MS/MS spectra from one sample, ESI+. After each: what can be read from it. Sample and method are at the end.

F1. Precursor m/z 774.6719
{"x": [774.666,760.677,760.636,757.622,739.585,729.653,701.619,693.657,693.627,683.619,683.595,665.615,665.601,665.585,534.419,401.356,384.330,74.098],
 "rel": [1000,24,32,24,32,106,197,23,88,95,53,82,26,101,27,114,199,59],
 "assignment": ["precursor","","","","","C49H86NaO2+ (loss of CH3NO)","","","","","","","","","","","C26H42NO+",""]}
Ion formula probably C50H89NNaO3+. Another ion of the same compound would help confirm this. (p = 0.68). Retention 11.2 min.

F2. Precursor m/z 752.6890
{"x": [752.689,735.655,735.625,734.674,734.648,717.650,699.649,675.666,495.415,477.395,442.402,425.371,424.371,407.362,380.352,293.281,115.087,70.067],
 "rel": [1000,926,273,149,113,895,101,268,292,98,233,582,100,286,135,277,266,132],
 "assignment": ["precursor","C45H87N2O5+ (loss of NH3)","","C45H88N3O4+ (loss of H2O)","","C45H85N2O4+ (loss of H2O + NH3)","","","C29H55N2O4+","","C25H52N3O3+","C25H49N2O3+","","C25H47N2O2+","C24H46NO2+","","C5H11N2O+",""]}
Ion formula probably C45H90N3O5+. (p = 0.54). Retention 11.2 min.
Chance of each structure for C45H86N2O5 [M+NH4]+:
- CCCCCCCCC=CCCCCCCCCCC(=O)OC(CCCCCCCCCCC)CCCCCCCC(=O)NC(CCCN)C(=O)O, p=0.21
- CCCCCCCCC=CCCCCCCCCCC(=O)OC(CCCCCCCCCCCCCCCCC)CC(=O)NC(CCCN)C(=O)O (in silico), p=0.04
- other, p=0.75

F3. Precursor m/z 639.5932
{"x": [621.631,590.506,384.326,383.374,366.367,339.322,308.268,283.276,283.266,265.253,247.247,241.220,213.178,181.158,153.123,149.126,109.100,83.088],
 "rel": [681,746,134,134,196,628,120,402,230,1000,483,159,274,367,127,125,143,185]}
Ion formula probably C40H79O5+. Retention 11.2 min.

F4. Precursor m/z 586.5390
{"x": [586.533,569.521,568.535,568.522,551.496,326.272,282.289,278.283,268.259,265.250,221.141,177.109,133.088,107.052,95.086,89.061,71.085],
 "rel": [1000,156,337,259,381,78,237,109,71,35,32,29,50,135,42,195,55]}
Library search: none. No formula scored well. Fragments with one fitting formula: 95.086 C7H11+, 89.061 C4H9O2+, 71.085 C5H11+. Often a marker: 89.061 (polyethylene glycol unit); isomers are possible. Retention 11.2 min.

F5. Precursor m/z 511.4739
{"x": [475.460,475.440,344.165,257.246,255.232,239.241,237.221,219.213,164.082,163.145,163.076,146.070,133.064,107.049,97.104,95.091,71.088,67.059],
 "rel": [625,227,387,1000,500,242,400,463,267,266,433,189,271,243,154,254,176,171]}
Ion formula probably C32H63O4+. Retention 11.2 min.

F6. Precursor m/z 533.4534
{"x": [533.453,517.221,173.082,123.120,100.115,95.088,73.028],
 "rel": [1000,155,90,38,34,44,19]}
Ion formula probably C32H62NaO4+. Another ion of the same compound would help confirm this. Retention 11.2 min.

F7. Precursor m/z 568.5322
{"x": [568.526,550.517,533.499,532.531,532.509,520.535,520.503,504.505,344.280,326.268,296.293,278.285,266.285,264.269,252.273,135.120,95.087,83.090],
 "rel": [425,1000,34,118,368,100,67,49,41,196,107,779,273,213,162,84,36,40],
 "assignment": ["precursor","C35H68NO3+ (loss of H2O)","","","C35H66NO2+ (loss of 2 H2O)","","","","C19H38NO4+","C19H36NO3+","C19H38NO+","C19H36N+","C18H36N+","C18H34N+","","","",""]}
Tentatively the lipid Cer 35:1;O3 (C35H69NO4, [M+H]+). (p = 0.51). Retention 11.2 min.

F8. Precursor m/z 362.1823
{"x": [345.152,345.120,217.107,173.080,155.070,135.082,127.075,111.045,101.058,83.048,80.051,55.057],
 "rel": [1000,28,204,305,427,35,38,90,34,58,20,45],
 "assignment": ["C16H25O8+ (loss of NH3)","","C10H17O5+","C8H13O4+","C8H11O3+","","","C6H7O2+","","","",""]}
[M+NH4]+ of C16H24O8; best candidate, uncertain: 1,4,11,14-tetraoxacycloicosane-5,10,15,20-tetrone, O=C1CCCCC(=O)OCCOC(=O)CCCCC(=O)OCCO1. Likely class: Carboxylic acids and derivatives. (p = 0.54). Retention 11.2 min.
Chance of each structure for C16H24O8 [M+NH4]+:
- 1,4,11,14-tetraoxacycloicosane-5,10,15,20-tetrone, O=C1CCCCC(=O)OCCOC(=O)CCCCC(=O)OCCO1, p=0.54
- 1,6,11,16-tetraoxacycloicosane-2,5,12,15-tetrone, O=C1CCC(=O)OCCCCOC(=O)CCC(=O)OCCCCO1, p=0.03
- other, p=0.43

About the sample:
Source given for the study: unidentified soil organisms
Acquired on: TripleTOF 5600
Study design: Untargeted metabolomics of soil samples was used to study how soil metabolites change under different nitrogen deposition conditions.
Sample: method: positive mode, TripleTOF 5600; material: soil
Project: Nitrogen deposition soil samples
Tags: untargeted soil metabolomics
